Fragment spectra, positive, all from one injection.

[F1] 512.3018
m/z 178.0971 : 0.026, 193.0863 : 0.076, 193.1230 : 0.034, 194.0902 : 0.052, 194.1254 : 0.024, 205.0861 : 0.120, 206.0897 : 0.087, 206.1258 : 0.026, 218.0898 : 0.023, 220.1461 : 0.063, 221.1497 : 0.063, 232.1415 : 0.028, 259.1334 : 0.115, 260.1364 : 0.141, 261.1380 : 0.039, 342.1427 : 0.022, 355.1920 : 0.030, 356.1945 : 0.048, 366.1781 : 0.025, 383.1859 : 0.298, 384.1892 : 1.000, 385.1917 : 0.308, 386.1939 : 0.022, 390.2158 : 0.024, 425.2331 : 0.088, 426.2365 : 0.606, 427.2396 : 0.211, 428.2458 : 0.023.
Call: Tentative composition C30H42NO6+. This scan alone may not settle the call. RT = 5.5 min

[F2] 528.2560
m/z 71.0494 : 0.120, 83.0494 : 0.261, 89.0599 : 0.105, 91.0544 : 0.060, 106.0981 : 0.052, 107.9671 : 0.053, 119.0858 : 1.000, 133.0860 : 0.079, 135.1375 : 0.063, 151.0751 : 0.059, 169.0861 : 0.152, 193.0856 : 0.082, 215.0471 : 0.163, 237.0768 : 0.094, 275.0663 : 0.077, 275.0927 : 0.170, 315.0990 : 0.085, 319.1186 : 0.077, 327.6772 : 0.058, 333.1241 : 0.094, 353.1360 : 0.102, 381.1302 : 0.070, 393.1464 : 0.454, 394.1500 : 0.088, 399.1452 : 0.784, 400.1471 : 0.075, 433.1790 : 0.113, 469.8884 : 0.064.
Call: By mass alone: 119.0858 C9H11+, 106.0981 C3H12N3O+, 91.0544 C7H7+, 89.0599 C4H9O2+, 83.0494 C5H7O+, 71.0494 C4H7O+. RT = 5.7 min

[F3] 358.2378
m/z 74.0969 : 0.023, 93.0696 : 0.021, 97.0649 : 0.053 C6H9O+, 99.0439 : 0.034, 105.0337 : 0.259 C7H5O+, 107.0856 : 0.050 C8H11+, 123.0807 : 0.054, 135.0808 : 0.034, 163.0755 : 1.000 C10H11O2+, 164.0791 : 0.132, 169.0852 : 0.021, 225.1286 : 0.025, 226.1301 : 0.047, 236.1161 : 0.038, 243.1371 : 0.026, 244.1413 : 0.069, 253.1223 : 0.074, 254.1258 : 0.261, 255.1282 : 0.041, 271.1319 : 0.095, 272.1362 : 0.288, 273.1396 : 0.051, 286.1886 : 0.093, 313.1807 : 0.031, 314.1833 : 0.456, 315.1863 : 0.086, 346.8273 : 0.021.
Call: Tentative composition C22H32NO3+. This scan alone may not settle the call. RT = 5.7 min

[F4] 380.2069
m/z 59.0497 : 0.029, 69.0340 : 0.051 C4H5O+, 71.0495 : 0.272 C4H7O+, 97.0650 : 0.047 C6H9O+, 99.0443 : 0.067 C5H7O2+, 123.0806 : 0.043, 127.0393 : 0.804 C6H7O3+, 128.0425 : 0.092, 147.0814 : 0.034, 189.1275 : 0.044 C13H17O+, 191.0703 : 0.153 C11H11O3+, 192.0741 : 0.039, 193.0867 : 0.130 C11H13O3+, 209.0790 : 0.033, 215.1070 : 0.032, 219.0650 : 0.178 C12H11O4+, 220.0697 : 0.031, 233.1174 : 1.000 C14H17O3+, 234.1212 : 0.308, 251.0917 : 0.233 C13H15O5+, 252.0946 : 0.059, 261.1125 : 0.366 C15H17O4+, 261.1411 : 0.035, 262.1147 : 0.123, 265.1444 : 0.066 C15H21O4+, 266.1464 : 0.028, 293.1387 : 0.193 C16H21O5+, 294.1425 : 0.065.
Call: Likely formula C20H26O6 ([M+NH4]+, ion C20H30NO6+). RT = 5.5 min

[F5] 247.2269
m/z 57.0705 : 0.375 C4H9+, 59.0497 : 0.245 C3H7O+, 69.0704 : 0.028, 71.0329 : 0.026, 71.0859 : 0.406 C5H11+, 85.1013 : 0.151 C6H13+, 89.0598 : 0.264, 91.9544 : 0.025, 96.0949 : 0.027, 97.0154 : 0.026, 99.0444 : 0.028, 107.0705 : 0.092 C4H11O3+, 107.9479 : 0.025, 109.0654 : 0.050, 111.0806 : 0.031, 123.0808 : 0.044, 124.0873 : 1.000, 125.0904 : 0.035, 151.1122 : 0.049, 169.0856 : 0.032, 172.8995 : 0.030, 211.1346 : 0.028.
Call: The ion is C14H31O3+. Likely class: Organooxygen compounds. RT = 5.8 min

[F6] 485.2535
m/z 151.0758 : 0.124 C9H11O2+, 177.0912 : 0.127 C11H13O2+, 179.1063 : 0.078 C11H15O2+, 189.0913 : 0.288 C12H13O2+, 193.0864 : 0.342 C11H13O3+, 193.1228 : 0.360 C12H17O2+, 205.0865 : 0.333 C12H13O3+, 205.1227 : 0.145 C13H17O2+, 206.0899 : 0.076, 207.1016 : 0.076 C12H15O3+, 217.0865 : 0.360 C13H13O3+, 219.1019 : 0.117 C13H15O3+, 220.1461 : 0.317 C14H20O2+•, 221.1492 : 0.076, 231.1374 : 0.141 C15H19O2+, 235.0969 : 0.205 C13H15O4+, 235.1339 : 0.078 C14H19O3+, 241.1231 : 0.127 C16H17O2+, 259.1331 : 1.000 C16H19O3+, 260.1365 : 0.302, 277.1436 : 0.381 C16H21O4+, 278.1472 : 0.108, 341.1382 : 0.088 C20H21O5+, 365.1742 : 0.083 C23H25O4+, 383.1856 : 0.357 C23H27O5+, 384.1894 : 0.184, 425.2335 : 0.359 C26H33O5+, 426.2363 : 0.235.
Call: Likely formula C28H36O7 ([M+H]+, ion C28H37O7+). RT = 5.6 min.
Possible structures for C28H36O7 [M+H]+ (probability): 39% CCCc1c(OCCCOc2ccc(C(C)=O)c(OC)c2CCC)ccc2c1OC(C(=O)O)CC2; 61% not listed

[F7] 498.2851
m/z 76.9813 : 0.021, 89.0600 : 0.021, 107.9672 : 0.030, 137.0601 : 0.028, 175.0756 : 0.028, 189.0912 : 0.038, 193.0866 : 0.081 C11H13O3+, 193.1224 : 0.068 C12H17O2+, 194.0516 : 0.023, 205.0862 : 0.127 C12H13O3+, 205.1229 : 0.048 C13H17O2+, 206.0900 : 0.043, 217.0851 : 0.040, 220.1455 : 0.094, 221.1497 : 0.044, 231.1382 : 0.052 C15H19O2+, 241.1837 : 0.022, 259.1326 : 0.161 C16H19O3+, 260.1375 : 0.047, 325.1439 : 0.028, 341.1389 : 0.026, 355.1913 : 0.031, 383.1856 : 1.000 C23H27O5+, 384.1889 : 0.412, 385.1919 : 0.038, 407.2213 : 0.043 C26H31O4+, 425.2330 : 0.434 C26H33O5+, 426.2358 : 0.239.
Call: Tentative composition C29H40NO6+. RT = 5.5 min

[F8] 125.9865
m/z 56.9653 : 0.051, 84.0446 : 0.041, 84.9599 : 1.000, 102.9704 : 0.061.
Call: Reads as calcium adduct ion (CaC3H4NO2+). RT = 5.7 min

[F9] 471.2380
m/z 193.0867 : 0.309 C11H13O3+, 194.0888 : 0.028, 247.1339 : 0.022, 263.1280 : 1.000 C15H19O4+, 264.1314 : 0.078, 359.1848 : 0.024, 369.1683 : 0.031, 411.2166 : 0.170 C25H31O5+, 412.2206 : 0.026, 429.2269 : 0.112 C25H33O6+, 430.2318 : 0.024, 433.5167 : 0.020, 438.0069 : 0.020, 453.2314 : 0.025.
Call: Tentative composition C27H35O7+. RT = 5.4 min

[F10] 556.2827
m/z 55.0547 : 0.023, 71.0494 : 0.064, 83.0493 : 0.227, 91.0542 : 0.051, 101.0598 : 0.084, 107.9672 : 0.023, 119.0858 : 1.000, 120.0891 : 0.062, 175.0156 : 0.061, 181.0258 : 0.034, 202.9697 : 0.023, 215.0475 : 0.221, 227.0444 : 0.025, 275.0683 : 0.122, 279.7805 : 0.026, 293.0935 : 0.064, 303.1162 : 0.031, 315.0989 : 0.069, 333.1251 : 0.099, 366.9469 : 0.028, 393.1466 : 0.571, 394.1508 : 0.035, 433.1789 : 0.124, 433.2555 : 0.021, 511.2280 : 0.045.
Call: By mass alone: 119.0858 C9H11+, 101.0598 C5H9O2+, 91.0542 C7H7+, 83.0493 C5H7O+, 71.0494 C4H7O+. RT = 5.7 min

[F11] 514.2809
m/z 67.9755 : 0.021, 76.0587 : 0.024, 193.0864 : 1.000 C11H13O3+, 194.0899 : 0.206, 203.1081 : 0.025, 207.1027 : 0.058 C12H15O3+, 219.1019 : 0.184 C13H15O3+, 220.1054 : 0.061, 235.0966 : 0.564 C13H15O4+, 235.1186 : 0.038, 236.1002 : 0.135, 243.1389 : 0.031, 247.0966 : 0.114 C14H15O4+, 248.0988 : 0.030, 261.1486 : 0.305 C16H21O3+, 261.1743 : 0.025, 262.1530 : 0.118, 289.1437 : 0.375 C17H21O4+, 290.1478 : 0.137, 353.1370 : 0.042, 395.1829 : 0.048, 396.1895 : 0.029, 427.2476 : 0.026, 437.2366 : 0.025, 466.7641 : 0.022.
Call: Tentative composition C29H40NO7+. RT = 5.7 min

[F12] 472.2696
m/z 97.0649 : 0.076 C6H9O+, 125.0600 : 0.044 C7H9O2+, 135.0808 : 0.027, 163.0751 : 0.073 C10H11O2+, 165.0919 : 0.023, 179.1068 : 0.090 C11H15O2+, 245.0813 : 0.022, 271.1334 : 0.044 C17H19O3+, 273.1129 : 0.033, 277.1437 : 0.374 C16H21O4+, 278.1458 : 0.043, 287.1284 : 0.127 C17H19O4+, 288.1358 : 0.207 C17H20O4+•, 289.1405 : 0.027, 307.1339 : 0.037, 312.1712 : 0.025, 315.1591 : 0.055 C19H23O4+, 329.1746 : 0.079 C20H25O4+, 330.1828 : 1.000 C20H26O4+•, 331.1856 : 0.108, 349.1817 : 0.022, 367.1909 : 0.036, 377.1785 : 0.020, 395.1836 : 0.075.
Call: Tentative composition C27H38NO6+. RT = 5.6 min

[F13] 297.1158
m/z 53.0392 : 0.244 C4H5+, 55.0547 : 0.163 C4H7+, 56.9344 : 0.033, 57.0702 : 0.028, 69.9789 : 0.029, 73.0651 : 0.161 C4H9O+, 85.0650 : 1.000 C5H9O+, 86.0682 : 0.056, 149.0964 : 0.061 C10H13O+, 177.0917 : 0.053 C11H13O2+, 179.0711 : 0.056 C10H11O3+, 195.0471 : 0.064 C10H11O2S+, 195.0650 : 0.038, 213.0586 : 0.041 C10H13O3S+, 218.1217 : 0.037, 225.0583 : 0.323 C11H13O3S+, 237.0576 : 0.164 C12H13O3S+, 237.0954 : 0.041 C13H17O2S+, 247.0787 : 0.058 C14H15O2S+, 250.0649 : 0.065, 255.0698 : 0.048 C12H15O4S+, 265.0895 : 0.568 C14H17O3S+, 297.1145 : 0.055 C15H21O4S+ precursor.
Call: Tentative composition C15H21O4S+. RT = 5.4 min

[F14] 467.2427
m/z 189.0908 : 0.036, 193.0857 : 0.034, 205.0864 : 0.075 C12H13O3+, 205.1227 : 0.034, 217.0863 : 0.028, 220.1454 : 0.044, 231.1386 : 0.057 C15H19O2+, 259.1332 : 0.111 C16H19O3+, 313.1448 : 0.020, 325.1444 : 0.035, 341.1384 : 0.085 C20H21O5+, 355.1911 : 0.051 C22H27O4+, 365.1757 : 0.024, 383.1857 : 1.000 C23H27O5+, 384.1888 : 0.121, 425.2327 : 0.257 C26H33O5+, 426.2356 : 0.037.
Call: Tentative composition C28H35O6+. RT = 5.5 min

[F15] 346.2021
m/z 55.9641 : 0.034, 71.0496 : 0.451 C4H7O+, 101.0595 : 0.047 C5H9O2+, 107.9664 : 0.061, 113.0598 : 0.049 C6H9O2+, 113.1527 : 0.052, 117.1356 : 0.042, 123.0806 : 0.076, 137.1180 : 0.044, 175.9356 : 0.047, 217.0857 : 0.072 C13H13O3+, 224.0377 : 0.046, 231.1372 : 0.057, 241.1224 : 0.571 C16H17O2+, 242.1251 : 0.045, 254.0357 : 0.051, 259.1334 : 1.000 C16H19O3+, 260.1369 : 0.077.
Call: Tentative composition C20H28NO4+. RT = 5.7 min.
Possible structures for C20H24O4 [M+NH4]+ (probability): 7% (4-butanoyloxy-2,3-dimethylnaphthalen-1-yl) butanoate, CCCC(=O)Oc1c(C)c(C)c(OC(=O)CCC)c2ccccc12; 6% Cc1c(C)c(OC(=O)C(C)C)c2ccccc2c1OC(=O)C(C)C; 3% CCc1cc(OC(=O)C(C)C)c2ccccc2c1OC(=O)C(C)C; 84% not listed

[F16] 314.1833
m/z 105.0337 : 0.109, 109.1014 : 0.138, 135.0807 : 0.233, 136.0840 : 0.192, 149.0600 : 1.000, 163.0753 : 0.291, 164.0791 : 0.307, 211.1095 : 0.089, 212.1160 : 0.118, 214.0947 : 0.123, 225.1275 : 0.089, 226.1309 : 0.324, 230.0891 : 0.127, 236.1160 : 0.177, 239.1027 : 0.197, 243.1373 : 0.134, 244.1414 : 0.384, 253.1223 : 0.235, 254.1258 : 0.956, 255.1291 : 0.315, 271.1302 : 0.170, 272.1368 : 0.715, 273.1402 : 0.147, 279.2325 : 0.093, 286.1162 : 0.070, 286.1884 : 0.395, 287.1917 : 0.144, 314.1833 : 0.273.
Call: Tentative composition C20H25O3+. The selected precursor is its M+1 isotope peak. RT = 5.7 min

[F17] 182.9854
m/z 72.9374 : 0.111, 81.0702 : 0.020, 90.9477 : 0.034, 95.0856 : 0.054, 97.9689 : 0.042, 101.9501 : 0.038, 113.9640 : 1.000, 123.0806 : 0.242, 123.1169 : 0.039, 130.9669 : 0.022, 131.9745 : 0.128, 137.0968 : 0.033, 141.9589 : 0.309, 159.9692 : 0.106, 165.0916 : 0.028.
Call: Likely inorganic or metal-containing ion. RT = 5.7 min

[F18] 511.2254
m/z 71.0495 : 0.047 C4H7O+, 83.0493 : 0.190 C5H7O+, 91.0543 : 0.088 C7H7+, 101.0598 : 0.081 C5H9O2+, 119.0858 : 1.000 C9H11+, 120.0890 : 0.038, 175.0158 : 0.077 C6H8O4P+, 215.0470 : 0.222 C9H12O4P+, 275.0690 : 0.073 C11H16O6P+, 293.0940 : 0.027, 315.1006 : 0.044 C14H20O6P+, 333.1248 : 0.065 C18H22O4P+, 393.1459 : 0.143 C20H26O6P+, 433.1759 : 0.044.
Call: Tentative composition C29H36O6P+. RT = 5.7 min.
Possible structures for C29H35O6P [M+H]+ (probability): 10% CC(C)(c1ccccc1)c1ccc(OP2(=O)OCC(CO)(CO)CO2)c(C(C)(C)c2ccccc2)c1 (in silico); 90% not listed

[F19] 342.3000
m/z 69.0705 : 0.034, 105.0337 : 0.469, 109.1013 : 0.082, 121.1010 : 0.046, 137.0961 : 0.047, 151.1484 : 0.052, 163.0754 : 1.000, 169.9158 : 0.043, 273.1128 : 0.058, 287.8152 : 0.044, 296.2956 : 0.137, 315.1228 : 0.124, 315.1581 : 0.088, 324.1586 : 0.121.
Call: Likely formula C20H39NO3 ([M+H]+, ion C20H40NO3+). RT = 5.7 min

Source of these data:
Sample origin: Homo sapiens
MS platform: Q Exactive
Study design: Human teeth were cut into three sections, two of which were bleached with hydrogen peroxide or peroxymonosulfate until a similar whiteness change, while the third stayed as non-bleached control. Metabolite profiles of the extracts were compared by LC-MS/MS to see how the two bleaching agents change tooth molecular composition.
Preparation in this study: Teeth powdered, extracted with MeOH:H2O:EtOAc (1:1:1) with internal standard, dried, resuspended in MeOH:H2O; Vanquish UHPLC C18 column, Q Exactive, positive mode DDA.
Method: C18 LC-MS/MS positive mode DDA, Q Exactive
Material: tooth crown (enamel and dentin)
Treatment: peroxymonosulfate bleaching
Project: phase 3 300 human teeth samples
